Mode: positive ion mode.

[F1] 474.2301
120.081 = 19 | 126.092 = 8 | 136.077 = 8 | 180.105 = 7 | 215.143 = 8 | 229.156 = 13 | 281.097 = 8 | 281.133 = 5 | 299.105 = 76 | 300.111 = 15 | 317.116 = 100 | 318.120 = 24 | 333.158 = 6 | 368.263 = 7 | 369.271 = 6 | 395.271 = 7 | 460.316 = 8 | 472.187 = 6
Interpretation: Tentative composition C24H32N3O7+. It comes off at 4.2 min.
Peak assignments: m/z 120.081 C8H10N+ | m/z 126.092 C7H12NO+ | m/z 215.143 C15H19O+ | m/z 281.097 C21H13O+ | m/z 317.116 C21H17O3+ | m/z 333.158 C21H21N2O2+

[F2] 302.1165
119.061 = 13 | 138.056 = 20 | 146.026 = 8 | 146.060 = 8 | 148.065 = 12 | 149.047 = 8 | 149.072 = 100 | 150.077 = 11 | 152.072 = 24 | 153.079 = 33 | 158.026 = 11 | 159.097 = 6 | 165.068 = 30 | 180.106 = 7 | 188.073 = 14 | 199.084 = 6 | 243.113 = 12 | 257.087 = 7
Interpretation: Tentative composition C15H16N3O4+. A better scan would help confirm this. It comes off at 3.7 min.
Peak assignments: m/z 119.061 C7H7N2+ | m/z 138.056 C7H8NO2+ | m/z 146.060 C9H8NO+ | m/z 149.072 C8H9N2O+ | m/z 152.072 C8H10NO2+ | m/z 165.068 C13H9+ | m/z 199.084 C12H11N2O+ | m/z 243.113 C14H15N2O2+ loss of CHNO2
Structure candidates for C15H15N3O4 [M+H]+, most likely first: 38% Cc1ncc(CO)c(C=NNc2ccc(C(=O)O)cc2)c1O | 4% Cc1ncc(CO)c(C=NN=Cc2ccc(O)c(O)c2)c1O | 3% Cc1ncc(CO)c(C=NNC(=O)c2ccc(O)cc2)c1O | 55% something else

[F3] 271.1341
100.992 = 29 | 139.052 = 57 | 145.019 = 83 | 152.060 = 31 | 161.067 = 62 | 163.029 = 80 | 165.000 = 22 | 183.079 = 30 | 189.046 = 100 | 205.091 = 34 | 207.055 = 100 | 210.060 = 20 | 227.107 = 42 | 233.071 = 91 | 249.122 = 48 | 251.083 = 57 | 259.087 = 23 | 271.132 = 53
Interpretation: Reads as calcium adduct ion (CaC9H24N2O3Na+). It comes off at 3.8 min.

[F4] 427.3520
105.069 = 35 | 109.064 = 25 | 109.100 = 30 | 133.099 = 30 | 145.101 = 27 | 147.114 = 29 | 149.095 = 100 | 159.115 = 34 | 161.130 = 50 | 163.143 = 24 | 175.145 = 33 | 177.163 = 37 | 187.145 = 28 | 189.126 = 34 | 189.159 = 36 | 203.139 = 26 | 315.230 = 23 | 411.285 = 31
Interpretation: Tentative composition C29H47O2+. A better scan would help confirm this. It comes off at 9.4 min.
Peak assignments: m/z 105.069 C8H9+ | m/z 109.064 C7H9O+ | m/z 109.100 C8H13+ | m/z 133.099 C10H13+ | m/z 145.101 C11H13+ | m/z 149.095 C10H13O+ | m/z 159.115 C12H15+ | m/z 177.163 C13H21+ | m/z 189.126 C13H17O+ | m/z 315.230 C21H31O2+
Structure candidates for C29H46O2 [M+H]+, most likely first: 13% Cholesta-3,5-dien-3-ol acetate, CC(=O)OC1=CC2=CCC3C(CCC4(C)C(C(C)CCCC(C)C)CCC34)C2(C)CC1 | 87% something else

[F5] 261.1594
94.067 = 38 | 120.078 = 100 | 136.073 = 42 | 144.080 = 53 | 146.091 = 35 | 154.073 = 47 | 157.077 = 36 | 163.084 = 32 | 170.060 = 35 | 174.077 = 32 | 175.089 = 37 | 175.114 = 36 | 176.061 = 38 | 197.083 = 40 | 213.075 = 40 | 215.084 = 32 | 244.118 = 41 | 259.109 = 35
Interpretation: The ion is C15H21N2O2+. Another ion of the same compound would help confirm this. Some main peaks are unassigned, so the spectrum may be mixed. It comes off at 3.1 min.

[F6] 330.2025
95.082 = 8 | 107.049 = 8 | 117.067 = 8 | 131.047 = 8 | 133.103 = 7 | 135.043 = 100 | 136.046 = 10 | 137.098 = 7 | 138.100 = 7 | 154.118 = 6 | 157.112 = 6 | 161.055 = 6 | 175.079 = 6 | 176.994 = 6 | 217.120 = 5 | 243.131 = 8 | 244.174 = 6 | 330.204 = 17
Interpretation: Tentative composition C20H28NO3+. A better scan would help confirm this. It comes off at 9.2 min.
Peak assignments: m/z 107.049 C7H7O+ | m/z 133.103 C10H13+ | m/z 135.043 C8H7O2+ | m/z 217.120 C14H17O2+ | m/z 330.204 C20H28NO3+ (precursor)

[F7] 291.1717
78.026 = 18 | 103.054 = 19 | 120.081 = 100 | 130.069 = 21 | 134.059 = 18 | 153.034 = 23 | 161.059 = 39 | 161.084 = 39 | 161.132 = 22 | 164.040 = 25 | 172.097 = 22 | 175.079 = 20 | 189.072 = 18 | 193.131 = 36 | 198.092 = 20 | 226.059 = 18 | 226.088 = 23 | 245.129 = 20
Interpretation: Tentative composition C16H23N2O3+. A better scan would help confirm this. It comes off at 4.5 min.
Peak assignments: m/z 103.054 C8H7+ | m/z 120.081 C8H10N+ | m/z 134.059 C8H8NO+ | m/z 161.059 C10H9O2+ | m/z 161.132 C12H17+ | m/z 172.097 C8H14NO3+ | m/z 193.131 C11H17N2O+ loss of C5H6O2 | m/z 198.092 C13H12NO+ loss of C3H11NO2 | m/z 245.129 C14H17N2O2+ loss of C2H6O

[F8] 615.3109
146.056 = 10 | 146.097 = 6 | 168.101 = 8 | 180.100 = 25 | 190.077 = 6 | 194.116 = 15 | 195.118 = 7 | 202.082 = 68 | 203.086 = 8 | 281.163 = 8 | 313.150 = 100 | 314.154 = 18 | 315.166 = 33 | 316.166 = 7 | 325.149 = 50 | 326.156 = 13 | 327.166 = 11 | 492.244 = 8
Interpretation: Tentative composition C33H44N4NaO6+. Another ion of the same compound would help confirm this. It comes off at 7.4 min.
Peak assignments: m/z 146.097 C10H12N+

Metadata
Species: Homo sapiens
Acquired on: maXis
Study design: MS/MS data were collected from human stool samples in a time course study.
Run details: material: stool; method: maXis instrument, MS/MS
Project: Human Stool Study from Human Stool
